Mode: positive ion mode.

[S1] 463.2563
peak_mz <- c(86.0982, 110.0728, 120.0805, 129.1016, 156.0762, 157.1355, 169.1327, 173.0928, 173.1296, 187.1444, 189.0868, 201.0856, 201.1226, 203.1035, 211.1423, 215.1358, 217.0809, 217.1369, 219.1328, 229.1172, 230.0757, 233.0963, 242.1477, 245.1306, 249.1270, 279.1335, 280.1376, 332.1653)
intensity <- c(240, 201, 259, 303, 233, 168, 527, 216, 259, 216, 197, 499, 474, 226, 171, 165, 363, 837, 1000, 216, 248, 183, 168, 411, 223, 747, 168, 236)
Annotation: Best ion formula, uncertain: C20H39N4O6S+. tR 3.3 min.
Peak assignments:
  m/z 120.0805 C8H10N+
  m/z 129.1016 C6H13N2O+
  m/z 156.0762 C6H10N3O2+
  m/z 169.1327 C9H17N2O+
  m/z 173.0928 C7H13N2O3+
  m/z 187.1444 C9H19N2O2+
  m/z 189.0868 C7H13N2O4+
  m/z 201.1226 C9H17N2O3+
  m/z 217.0809 C8H13N2O5+
  m/z 217.1369 C10H21N2OS+
  m/z 219.1328 C9H19N2O4+
  m/z 229.1172 C10H17N2O4+
  m/z 230.0757 C14H14OS+•
  m/z 233.0963 C17H13O+
  m/z 245.1306 C11H21N2O2S+

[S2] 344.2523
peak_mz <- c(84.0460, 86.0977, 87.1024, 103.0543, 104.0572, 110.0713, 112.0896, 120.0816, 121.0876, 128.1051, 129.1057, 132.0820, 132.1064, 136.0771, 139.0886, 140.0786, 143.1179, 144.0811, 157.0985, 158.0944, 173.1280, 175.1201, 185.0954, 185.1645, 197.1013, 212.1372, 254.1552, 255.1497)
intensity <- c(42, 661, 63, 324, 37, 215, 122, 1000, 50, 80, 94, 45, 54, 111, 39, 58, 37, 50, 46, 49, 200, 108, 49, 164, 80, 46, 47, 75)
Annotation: Ion C17H34N3O4+, likely [M+H]+ of C17H33N3O4; structure open. A better scan would help confirm this. tR 3.5 min.
Peak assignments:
  m/z 103.0543 C8H7+
  m/z 110.0713 C5H8N3+
  m/z 120.0816 C8H10N+
  m/z 144.0811 C10H10N+
  m/z 173.1280 C8H17N2O2+
  m/z 185.0954 C13H13O+
  m/z 185.1645 C10H21N2O+

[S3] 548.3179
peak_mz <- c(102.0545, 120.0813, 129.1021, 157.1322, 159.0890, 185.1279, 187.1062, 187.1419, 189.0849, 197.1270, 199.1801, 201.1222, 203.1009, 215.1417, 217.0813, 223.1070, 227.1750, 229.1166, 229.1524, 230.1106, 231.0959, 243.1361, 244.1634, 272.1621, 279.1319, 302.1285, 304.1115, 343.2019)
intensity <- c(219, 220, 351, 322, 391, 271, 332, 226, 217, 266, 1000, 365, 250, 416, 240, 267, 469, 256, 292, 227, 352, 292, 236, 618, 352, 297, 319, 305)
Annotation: Low-mass fragments fit 129.1021 C6H13N2O+, 102.0545 C4H8NO2+. tR 3.4 min.

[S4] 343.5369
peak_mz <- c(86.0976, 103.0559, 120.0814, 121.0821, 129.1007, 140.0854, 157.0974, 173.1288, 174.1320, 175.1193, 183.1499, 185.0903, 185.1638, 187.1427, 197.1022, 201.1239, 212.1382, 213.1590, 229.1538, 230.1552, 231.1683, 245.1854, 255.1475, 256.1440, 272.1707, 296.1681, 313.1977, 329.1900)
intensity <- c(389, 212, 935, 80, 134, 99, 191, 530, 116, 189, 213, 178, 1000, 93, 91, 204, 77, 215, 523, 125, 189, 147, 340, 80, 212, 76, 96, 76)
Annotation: Not annotated. tR 3.5 min.

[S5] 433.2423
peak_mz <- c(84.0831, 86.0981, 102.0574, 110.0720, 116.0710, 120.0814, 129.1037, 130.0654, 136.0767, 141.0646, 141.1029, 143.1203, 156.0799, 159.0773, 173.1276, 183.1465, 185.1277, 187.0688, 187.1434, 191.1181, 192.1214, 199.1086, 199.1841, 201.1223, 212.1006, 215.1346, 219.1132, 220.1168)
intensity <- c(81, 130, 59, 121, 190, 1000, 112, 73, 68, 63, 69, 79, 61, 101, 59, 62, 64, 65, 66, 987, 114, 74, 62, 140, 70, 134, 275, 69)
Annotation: Best ion formula, uncertain: C22H33N4O5+. This spectrum alone may not be enough to confirm it. tR 3.4 min.
Peak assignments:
  m/z 110.0720 C5H8N3+
  m/z 116.0710 C5H10NO2+
  m/z 120.0814 C8H10N+
  m/z 130.0654 C9H8N+
  m/z 141.1029 C7H13N2O+
  m/z 156.0799 C11H10N+
  m/z 173.1276 C8H17N2O2+
  m/z 185.1277 C9H17N2O2+
  m/z 187.1434 C9H19N2O2+
  m/z 191.1181 C11H15N2O+
  m/z 201.1223 C9H17N2O3+
  m/z 219.1132 C12H15N2O2+

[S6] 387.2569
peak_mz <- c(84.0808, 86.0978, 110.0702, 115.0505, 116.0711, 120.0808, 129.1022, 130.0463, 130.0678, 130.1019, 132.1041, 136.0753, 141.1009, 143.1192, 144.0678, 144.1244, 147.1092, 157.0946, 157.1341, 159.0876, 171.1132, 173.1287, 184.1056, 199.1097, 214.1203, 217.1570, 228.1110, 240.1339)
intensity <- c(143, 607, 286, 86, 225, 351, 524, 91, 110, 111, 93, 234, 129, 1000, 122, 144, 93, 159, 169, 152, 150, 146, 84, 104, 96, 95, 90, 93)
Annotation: Low-mass fragments fit 173.1287 C8H17N2O2+, 136.0753 C8H10NO+, 129.1022 C6H13N2O+, 120.0808 C8H10N+, 116.0711 C5H10NO2+, 115.0505 C4H7N2O2+, 84.0808 C5H10N+. Possible markers: 136.0753 (tyrosine immonium), 120.0808 (phenylalanine immonium). tR 3.3 min.

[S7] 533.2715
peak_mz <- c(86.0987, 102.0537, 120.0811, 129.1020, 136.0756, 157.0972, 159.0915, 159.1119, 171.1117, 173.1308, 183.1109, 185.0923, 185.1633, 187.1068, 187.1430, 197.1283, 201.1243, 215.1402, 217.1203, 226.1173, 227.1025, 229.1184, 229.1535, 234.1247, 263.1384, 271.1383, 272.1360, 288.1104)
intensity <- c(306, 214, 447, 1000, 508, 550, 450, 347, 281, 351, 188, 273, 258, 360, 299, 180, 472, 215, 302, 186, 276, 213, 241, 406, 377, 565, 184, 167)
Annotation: Tentatively CC(C)C(NC(=O)CN)C(=O)NC(CC(N)=O)C(=O)NC(Cc1ccccc1)C(=O)N1CCCC1C(=O)O or a related isomer (C25H36N6O7, [M+H]+). A better scan would help confirm this. tR 3.5 min.
Peak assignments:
  m/z 120.0811 C8H10N+
  m/z 129.1020 C6H13N2O+
  m/z 136.0756 C8H10NO+
  m/z 157.0972 C7H13N2O2+
  m/z 159.0915 C10H11N2+
  m/z 159.1119 C7H15N2O2+
  m/z 183.1109 C7H13N5O+•
  m/z 185.0923 C8H13N2O3+
  m/z 187.1068 C8H15N2O3+
  m/z 197.1283 C10H17N2O2+
  m/z 217.1203 C10H13N6+
  m/z 226.1173 C8H14N6O2+•
  m/z 227.1025 C10H15N2O4+
  m/z 229.1535 C11H21N2O3+
  m/z 234.1247 C14H18O3+•
  m/z 263.1384 C14H19N2O3+
  m/z 272.1360 C10H18N5O4+
Chance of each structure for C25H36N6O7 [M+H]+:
  CC(C)C(NC(=O)CN)C(=O)NC(CC(N)=O)C(=O)NC(Cc1ccccc1)C(=O)N1CCCC1C(=O)O, p=0.52
  something else, p=0.48

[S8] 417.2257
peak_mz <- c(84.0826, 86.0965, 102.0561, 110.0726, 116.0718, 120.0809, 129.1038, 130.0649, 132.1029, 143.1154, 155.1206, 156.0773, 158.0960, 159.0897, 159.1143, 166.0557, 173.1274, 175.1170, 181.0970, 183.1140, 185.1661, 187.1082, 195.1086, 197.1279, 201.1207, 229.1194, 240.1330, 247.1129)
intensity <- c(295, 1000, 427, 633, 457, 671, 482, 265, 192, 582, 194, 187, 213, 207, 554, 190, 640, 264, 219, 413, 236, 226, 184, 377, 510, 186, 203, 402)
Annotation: Low-mass fragments fit 158.0960 C11H12N+, 130.0649 C9H8N+, 120.0809 C8H10N+, 86.0965 C5H12N+. Possible markers: 130.0649 (indole methylene), 120.0809 (phenylalanine immonium), 86.0965 (leucine or isoleucine immonium). tR 3.3 min.

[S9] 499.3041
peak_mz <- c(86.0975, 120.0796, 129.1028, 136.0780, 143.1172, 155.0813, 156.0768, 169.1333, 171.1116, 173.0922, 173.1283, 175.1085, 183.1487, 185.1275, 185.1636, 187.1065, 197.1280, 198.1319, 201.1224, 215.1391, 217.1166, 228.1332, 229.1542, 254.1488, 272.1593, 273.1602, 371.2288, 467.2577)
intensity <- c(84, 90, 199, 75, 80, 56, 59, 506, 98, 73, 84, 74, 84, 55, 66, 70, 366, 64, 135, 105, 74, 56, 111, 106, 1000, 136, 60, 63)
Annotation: Low-mass fragments fit 173.1283 C8H17N2O2+, 173.0922 C7H13N2O3+, 169.1333 C9H17N2O+, 156.0768 C6H10N3O2+, 155.0813 C7H11N2O2+. tR 3.4 min.

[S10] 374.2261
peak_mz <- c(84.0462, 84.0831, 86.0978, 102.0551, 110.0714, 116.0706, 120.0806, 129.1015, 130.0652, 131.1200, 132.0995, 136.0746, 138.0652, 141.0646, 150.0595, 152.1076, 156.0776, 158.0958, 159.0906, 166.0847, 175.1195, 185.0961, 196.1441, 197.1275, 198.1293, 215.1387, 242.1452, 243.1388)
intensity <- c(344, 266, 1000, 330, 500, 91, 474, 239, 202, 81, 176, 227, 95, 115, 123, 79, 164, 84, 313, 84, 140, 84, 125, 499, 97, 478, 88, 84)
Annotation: Best ion formula, uncertain: C17H32N3O6+. tR 3.4 min.
Peak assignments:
  m/z 102.0551 C4H8NO2+
  m/z 110.0714 C5H8N3+
  m/z 116.0706 C5H10NO2+
  m/z 120.0806 C8H10N+
  m/z 129.1015 C6H13N2O+
  m/z 130.0652 C9H8N+
  m/z 136.0746 C8H10NO+
  m/z 138.0652 C6H8N3O+
  m/z 152.1076 C9H14NO+
  m/z 158.0958 C11H12N+
  m/z 159.0906 C10H11N2+
  m/z 185.0961 C13H13O+
  m/z 196.1441 C10H18N3O+
  m/z 197.1275 C10H17N2O2+
  m/z 215.1387 C10H19N2O3+

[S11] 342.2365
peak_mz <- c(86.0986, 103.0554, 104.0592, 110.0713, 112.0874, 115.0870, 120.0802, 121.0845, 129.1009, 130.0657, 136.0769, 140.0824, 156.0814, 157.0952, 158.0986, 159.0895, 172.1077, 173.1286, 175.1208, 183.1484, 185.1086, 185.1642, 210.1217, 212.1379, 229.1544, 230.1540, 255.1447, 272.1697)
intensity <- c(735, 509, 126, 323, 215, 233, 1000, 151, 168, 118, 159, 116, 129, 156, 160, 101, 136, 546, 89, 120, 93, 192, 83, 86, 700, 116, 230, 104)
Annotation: Ion C17H32N3O4+, likely [M+H]+ of C17H31N3O4; structure open. A better scan would help confirm this. tR 3.4 min.
Peak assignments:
  m/z 110.0713 C5H8N3+
  m/z 112.0874 C5H10N3+
  m/z 115.0870 C5H11N2O+
  m/z 120.0802 C8H10N+
  m/z 130.0657 C9H8N+
  m/z 140.0824 C6H10N3O+
  m/z 156.0814 C11H10N+
  m/z 172.1077 C7H14N3O2+
  m/z 173.1286 C8H17N2O2+
  m/z 183.1484 C10H19N2O+
  m/z 185.1642 C10H21N2O+
  m/z 229.1544 C11H21N2O3+
  m/z 230.1540 C15H20NO+
Chance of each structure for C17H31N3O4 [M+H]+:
  diprotin A, CCC(C)C(N)C(=O)N1CCCC1C(=O)NC(C(=O)O)C(C)CC, p=0.17
  Ile-Leu-Pro, CCC(C)C(N)C(=O)NC(CC(C)C)C(=O)N1CCCC1C(=O)O, p=0.04
  Leu-Pro-Ile, CCC(C)C(NC(=O)C1CCCN1C(=O)C(N)CC(C)C)C(=O)O, p=0.04
  Leu-Leu-Pro, CC(C)CC(N)C(=O)NC(CC(C)C)C(=O)N1CCCC1C(=O)O, p=0.04
  Ile-Pro-Leu, CCC(C)C(N)C(=O)N1CCCC1C(=O)NC(CC(C)C)C(=O)O, p=0.04
  something else, p=0.67

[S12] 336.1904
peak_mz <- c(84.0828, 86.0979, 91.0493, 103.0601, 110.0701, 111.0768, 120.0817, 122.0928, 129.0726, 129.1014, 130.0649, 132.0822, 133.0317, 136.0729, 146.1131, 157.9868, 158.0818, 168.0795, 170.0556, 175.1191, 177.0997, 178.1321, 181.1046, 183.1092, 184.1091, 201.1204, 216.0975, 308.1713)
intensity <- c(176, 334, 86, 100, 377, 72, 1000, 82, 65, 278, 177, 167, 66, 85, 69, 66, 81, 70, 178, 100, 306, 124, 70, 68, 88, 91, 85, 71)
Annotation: Ion C17H26N3O4+, likely [M+H]+ of C17H25N3O4; structure open. tR 3.5 min.

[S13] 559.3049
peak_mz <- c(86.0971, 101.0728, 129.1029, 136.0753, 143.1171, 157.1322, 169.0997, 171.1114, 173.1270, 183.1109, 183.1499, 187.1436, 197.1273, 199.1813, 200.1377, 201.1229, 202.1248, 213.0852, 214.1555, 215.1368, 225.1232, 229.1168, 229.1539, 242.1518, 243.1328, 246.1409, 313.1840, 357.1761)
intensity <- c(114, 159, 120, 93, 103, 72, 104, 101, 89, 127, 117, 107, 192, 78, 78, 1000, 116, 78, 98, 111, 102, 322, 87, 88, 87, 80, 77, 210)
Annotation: Ion C24H43N6O9+, likely [M+H]+ of C24H42N6O9; structure open. tR 3.3 min.
Peak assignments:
  m/z 86.0971 C5H12N+
  m/z 129.1029 C6H13N2O+
  m/z 136.0753 C8H10NO+
  m/z 143.1171 C7H15N2O+
  m/z 183.1109 C7H13N5O+•
  m/z 183.1499 C10H19N2O+
  m/z 187.1436 C9H19N2O2+
  m/z 201.1229 C9H17N2O3+
  m/z 214.1555 C10H20N3O2+
  m/z 225.1232 C11H17N2O3+
  m/z 229.1168 C8H15N5O3+•
  m/z 229.1539 C11H21N2O3+
  m/z 243.1328 C11H19N2O4+
  m/z 357.1761 C15H25N4O6+

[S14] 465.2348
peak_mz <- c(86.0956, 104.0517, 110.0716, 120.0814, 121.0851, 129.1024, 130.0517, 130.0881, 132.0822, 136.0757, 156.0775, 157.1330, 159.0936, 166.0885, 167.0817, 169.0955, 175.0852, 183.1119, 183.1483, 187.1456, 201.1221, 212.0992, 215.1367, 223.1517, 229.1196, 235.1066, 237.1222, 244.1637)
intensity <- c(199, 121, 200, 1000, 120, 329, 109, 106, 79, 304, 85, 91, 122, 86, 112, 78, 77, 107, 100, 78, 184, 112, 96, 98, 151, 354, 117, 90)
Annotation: Low-mass fragments fit 167.0817 C8H11N2O2+, 157.1330 C8H17N2O+, 136.0757 C8H10NO+, 129.1024 C6H13N2O+. Possible markers: 136.0757 (tyrosine immonium). tR 3.4 min.

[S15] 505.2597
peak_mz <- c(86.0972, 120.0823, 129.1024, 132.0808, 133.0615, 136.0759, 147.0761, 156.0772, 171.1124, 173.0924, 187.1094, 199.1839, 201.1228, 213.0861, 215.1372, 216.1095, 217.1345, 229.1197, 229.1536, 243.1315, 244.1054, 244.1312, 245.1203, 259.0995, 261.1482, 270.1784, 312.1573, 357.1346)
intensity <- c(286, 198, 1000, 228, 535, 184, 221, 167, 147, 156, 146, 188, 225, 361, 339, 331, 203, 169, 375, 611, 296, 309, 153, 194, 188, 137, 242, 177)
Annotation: Low-mass fragments fit 173.0924 C7H13N2O3+, 171.1124 C8H15N2O2+, 147.0761 C5H11N2O3+, 136.0759 C8H10NO+, 132.0808 C9H10N+, 129.1024 C6H13N2O+. Possible markers: 136.0759 (tyrosine immonium). tR 3.3 min.

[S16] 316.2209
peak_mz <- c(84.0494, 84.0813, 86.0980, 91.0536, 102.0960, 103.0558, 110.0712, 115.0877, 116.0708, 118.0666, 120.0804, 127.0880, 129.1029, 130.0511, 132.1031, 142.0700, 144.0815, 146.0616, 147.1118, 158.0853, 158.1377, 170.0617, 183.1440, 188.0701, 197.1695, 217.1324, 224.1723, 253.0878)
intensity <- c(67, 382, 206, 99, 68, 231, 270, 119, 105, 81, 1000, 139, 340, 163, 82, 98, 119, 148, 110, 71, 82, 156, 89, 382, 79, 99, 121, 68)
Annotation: Best ion formula, uncertain: C15H30N3O4+. A better scan would help confirm this. tR 3.4 min.
Peak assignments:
  m/z 84.0813 C5H10N+
  m/z 91.0536 C7H7+
  m/z 110.0712 C5H8N3+
  m/z 116.0708 C5H10NO2+
  m/z 120.0804 C8H10N+
  m/z 129.1029 C6H13N2O+
  m/z 144.0815 C10H10N+
  m/z 147.1118 C6H15N2O2+
  m/z 217.1324 C13H17N2O+

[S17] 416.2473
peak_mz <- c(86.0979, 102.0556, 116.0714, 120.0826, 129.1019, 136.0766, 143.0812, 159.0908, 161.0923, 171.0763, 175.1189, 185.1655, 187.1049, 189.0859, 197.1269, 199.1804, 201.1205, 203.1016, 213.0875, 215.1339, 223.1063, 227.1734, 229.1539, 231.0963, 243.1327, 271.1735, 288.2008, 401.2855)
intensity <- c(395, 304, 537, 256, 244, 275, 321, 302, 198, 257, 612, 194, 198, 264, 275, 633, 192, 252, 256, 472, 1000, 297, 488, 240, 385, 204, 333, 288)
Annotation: Low-mass fragments fit 171.0763 C7H11N2O3+, 161.0923 C6H13N2O3+, 143.0812 C6H11N2O2+, 129.1019 C6H13N2O+. tR 3.4 min.

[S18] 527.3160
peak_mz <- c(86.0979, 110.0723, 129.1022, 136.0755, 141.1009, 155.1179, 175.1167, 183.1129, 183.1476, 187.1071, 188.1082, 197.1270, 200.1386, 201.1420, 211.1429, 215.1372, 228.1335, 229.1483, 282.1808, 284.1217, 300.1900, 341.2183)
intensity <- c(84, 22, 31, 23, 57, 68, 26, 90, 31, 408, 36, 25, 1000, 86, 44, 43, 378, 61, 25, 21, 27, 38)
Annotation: Best ion formula, uncertain: C24H43N6O7+. tR 3.3 min.
Peak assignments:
  m/z 155.1179 C8H15N2O+
  m/z 183.1129 C9H15N2O2+
  m/z 187.1071 C8H15N2O3+
  m/z 200.1386 C9H18N3O2+
  m/z 228.1335 C10H18N3O3+

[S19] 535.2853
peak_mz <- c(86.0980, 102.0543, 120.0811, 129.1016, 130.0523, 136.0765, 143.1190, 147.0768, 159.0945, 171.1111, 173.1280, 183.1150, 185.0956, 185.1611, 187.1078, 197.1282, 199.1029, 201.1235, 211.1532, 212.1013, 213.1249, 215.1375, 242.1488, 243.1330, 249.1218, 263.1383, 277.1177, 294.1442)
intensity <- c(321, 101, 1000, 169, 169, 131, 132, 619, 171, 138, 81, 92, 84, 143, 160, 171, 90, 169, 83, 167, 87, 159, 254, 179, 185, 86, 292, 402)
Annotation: Ion C25H39N6O7+, likely [M+H]+ of C25H38N6O7; structure open. tR 3.4 min.
Peak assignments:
  m/z 102.0543 C4H8NO2+
  m/z 120.0811 C8H10N+
  m/z 129.1016 C6H13N2O+
  m/z 130.0523 C8H6N2+•
  m/z 136.0765 C8H10NO+
  m/z 147.0768 C5H11N2O3+
  m/z 173.1280 C8H17N2O2+
  m/z 185.0956 C13H13O+
  m/z 187.1078 C8H15N2O3+
  m/z 197.1282 C10H17N2O2+
  m/z 199.1029 C4H15N4O5+
  m/z 201.1235 C9H17N2O3+
  m/z 212.1013 C7H12N6O2+•
  m/z 242.1488 C11H20N3O3+
  m/z 243.1330 C11H19N2O4+
  m/z 249.1218 C11H15N5O2+•
  m/z 263.1383 C14H19N2O3+
  m/z 277.1177 C14H17N2O4+
  m/z 294.1442 C14H20N3O4+

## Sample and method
Organism or sample type: Mus musculus
MS platform: maXis 4G
Treatment: glycocholic acid gavage
Extract: methanol-water (7:3)
Material: duodenum
Data set: Bile acids gavage experiment
Tags: bile acids, mice
Repository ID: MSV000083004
